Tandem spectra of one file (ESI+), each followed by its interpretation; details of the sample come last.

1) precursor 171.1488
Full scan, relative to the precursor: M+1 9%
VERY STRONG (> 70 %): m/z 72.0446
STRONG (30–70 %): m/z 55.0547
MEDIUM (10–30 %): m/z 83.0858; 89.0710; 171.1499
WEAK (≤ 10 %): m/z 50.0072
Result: Tentatively 3-Cyclohexyl-1,1-dimethylurea, CN(C)C(=O)NC1CCCCC1 (C9H18N2O, [M+H]+). Confidence 0.52. tR 1460 s. Collision energy 53.
Structure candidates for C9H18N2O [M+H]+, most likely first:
- 3-Cyclohexyl-1,1-dimethylurea, CN(C)C(=O)NC1CCCCC1 52%
- something else 48%
Peak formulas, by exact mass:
- 171.1499 C9H19N2O+ precursor
- 89.0710 C3H9N2O+
- 83.0858 C6H11+
- 72.0446 C3H6NO+
- 55.0547 C4H7+

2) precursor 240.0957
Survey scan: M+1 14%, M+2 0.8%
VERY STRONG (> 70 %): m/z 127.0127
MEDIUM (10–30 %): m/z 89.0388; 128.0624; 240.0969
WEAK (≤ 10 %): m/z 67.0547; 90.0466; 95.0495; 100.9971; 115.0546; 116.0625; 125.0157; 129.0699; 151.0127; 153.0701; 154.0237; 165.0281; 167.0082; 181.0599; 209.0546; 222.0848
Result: The ion is C13H17ClNO+. What was isolated is the M+2 isotope of that ion. tR 1466 s. Collision energy 53.

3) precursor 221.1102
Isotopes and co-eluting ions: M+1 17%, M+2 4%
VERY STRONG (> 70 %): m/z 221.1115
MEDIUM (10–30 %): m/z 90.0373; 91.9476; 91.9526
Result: [M+H]+ of C12H16N2S: Xylazine, Cc1cccc(C)c1NC1=NCCCS1, or an isomer much like it. tR 1461 s. Collision energy 53.

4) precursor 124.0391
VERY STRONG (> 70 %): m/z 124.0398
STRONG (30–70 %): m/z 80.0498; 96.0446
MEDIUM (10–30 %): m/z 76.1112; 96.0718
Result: [M+H]+ of C6H5NO2; a weak lead is nicotinic acid, O=C(O)c1cccnc1 or something close to it. Class: Pyridines and derivatives. Confidence 0.52. The spectrum may be mixed. tR 1460 s. Collision energy 53.
Structure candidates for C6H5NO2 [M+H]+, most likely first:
- nicotinic acid, O=C(O)c1cccnc1 48%
- Isonicotinic acid, O=C(O)c1ccncc1 18%
- something else 34%
Peak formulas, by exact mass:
- 124.0398 C6H6NO2+ precursor
- 96.0446 C5H6NO+
- 80.0498 C5H6N+

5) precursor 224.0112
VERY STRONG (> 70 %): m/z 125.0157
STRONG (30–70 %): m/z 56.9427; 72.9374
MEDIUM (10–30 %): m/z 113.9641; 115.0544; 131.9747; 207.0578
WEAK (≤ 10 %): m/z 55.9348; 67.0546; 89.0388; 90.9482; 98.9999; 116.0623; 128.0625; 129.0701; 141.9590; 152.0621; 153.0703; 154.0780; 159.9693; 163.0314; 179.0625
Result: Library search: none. No formula scored well. The spectrum may be mixed. tR 1457 s. Collision energy 53.

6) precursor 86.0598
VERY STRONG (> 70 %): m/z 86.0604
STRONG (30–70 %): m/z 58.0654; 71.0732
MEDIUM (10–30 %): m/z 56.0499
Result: C4H8NO+; most likely C4H7NO as [M+H]+. No structure assigned. The spectrum may be mixed. tR 1461 s. Collision energy 53.

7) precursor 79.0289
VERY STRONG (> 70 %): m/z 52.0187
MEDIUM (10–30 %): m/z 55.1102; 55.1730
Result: C4H3N2+; most likely C4H2N2 as [M+H]+. No structure assigned. A better scan would help confirm this. Confidence 0.71. tR 1464 s. Collision energy 53.
Peak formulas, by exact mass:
- 52.0187 C3H2N+

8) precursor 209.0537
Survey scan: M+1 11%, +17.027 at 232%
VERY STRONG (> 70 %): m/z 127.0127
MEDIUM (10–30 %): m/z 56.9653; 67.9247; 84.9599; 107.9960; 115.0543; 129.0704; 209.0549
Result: The ion is C12H12ClO+. What was isolated is the M+2 isotope of that ion. tR 1461 s. Collision energy 53.

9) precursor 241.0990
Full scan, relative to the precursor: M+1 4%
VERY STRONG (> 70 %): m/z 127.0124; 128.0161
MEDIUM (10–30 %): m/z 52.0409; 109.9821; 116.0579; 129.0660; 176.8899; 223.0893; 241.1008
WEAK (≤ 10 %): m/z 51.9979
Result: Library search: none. No formula scored well. Neutral losses: H2O to 223.0893. tR 1460 s. Collision energy 53.

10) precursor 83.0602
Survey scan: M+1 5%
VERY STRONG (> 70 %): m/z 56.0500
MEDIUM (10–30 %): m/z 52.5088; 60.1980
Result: C4H7N2+; most likely C4H6N2 as [M+H]+. No structure assigned. A better scan would help confirm this. Confidence 0.90. tR 1466 s. Collision energy 53.
Structure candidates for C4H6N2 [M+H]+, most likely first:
- Fomepizole, Cc1cn[nH]c1 34%
- 4-methylimidazole, Cc1cnc[nH]1 6%
- something else 60%
Peak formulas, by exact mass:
- 56.0500 C3H6N+

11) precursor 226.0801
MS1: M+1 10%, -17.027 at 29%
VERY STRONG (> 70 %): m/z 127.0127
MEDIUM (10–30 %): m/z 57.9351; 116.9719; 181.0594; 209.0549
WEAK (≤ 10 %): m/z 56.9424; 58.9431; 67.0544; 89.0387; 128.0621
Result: The ion is C12H15ClNO+. What was isolated is the M+2 isotope of that ion. tR 1464 s. Collision energy 53.

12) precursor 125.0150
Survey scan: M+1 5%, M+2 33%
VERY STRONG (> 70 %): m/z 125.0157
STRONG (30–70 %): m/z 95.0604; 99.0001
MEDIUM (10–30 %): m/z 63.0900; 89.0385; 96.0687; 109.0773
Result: Best ion formula, uncertain: C7H6Cl+. A better scan would help confirm this. tR 1457 s. Collision energy 53.

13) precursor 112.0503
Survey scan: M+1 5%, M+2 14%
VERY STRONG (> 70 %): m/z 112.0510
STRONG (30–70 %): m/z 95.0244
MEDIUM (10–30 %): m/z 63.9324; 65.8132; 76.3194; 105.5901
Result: The ion is C4H6N3O+. A better scan would help confirm this. tR 1457 s. Collision energy 53.

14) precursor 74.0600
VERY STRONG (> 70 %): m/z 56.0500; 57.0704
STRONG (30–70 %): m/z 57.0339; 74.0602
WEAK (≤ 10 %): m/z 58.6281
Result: C3H8NO+; most likely C3H7NO as [M+H]+. No structure assigned. Confidence 0.88. The spectrum may be mixed. tR 1460 s. Collision energy 53.
Structure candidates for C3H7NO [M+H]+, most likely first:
- Aminoacetone, CC(=O)CN 51%
- something else 49%
Peak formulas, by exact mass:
- 74.0602 C3H8NO+ precursor
- 57.0339 C3H5O+
- 56.0500 C3H6N+

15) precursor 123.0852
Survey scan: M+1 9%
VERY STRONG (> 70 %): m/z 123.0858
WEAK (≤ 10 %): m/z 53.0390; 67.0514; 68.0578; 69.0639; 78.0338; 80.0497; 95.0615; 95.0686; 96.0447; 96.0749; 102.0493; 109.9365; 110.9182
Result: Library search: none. No formula scored well. Neutral losses: HCN to 96.0749. tR 1467 s. Collision energy 53.

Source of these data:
Source: Rattus norvegicus
Acquired on: Thermo Q Exactive Orbitrap
Preparation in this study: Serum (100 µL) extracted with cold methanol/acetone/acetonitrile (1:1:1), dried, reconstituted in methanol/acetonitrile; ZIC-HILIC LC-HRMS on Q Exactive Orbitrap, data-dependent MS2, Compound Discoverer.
Health: control (group housed)
Time: 3 weeks treatment
Treatment: vehicle (saline)
Material: serum
This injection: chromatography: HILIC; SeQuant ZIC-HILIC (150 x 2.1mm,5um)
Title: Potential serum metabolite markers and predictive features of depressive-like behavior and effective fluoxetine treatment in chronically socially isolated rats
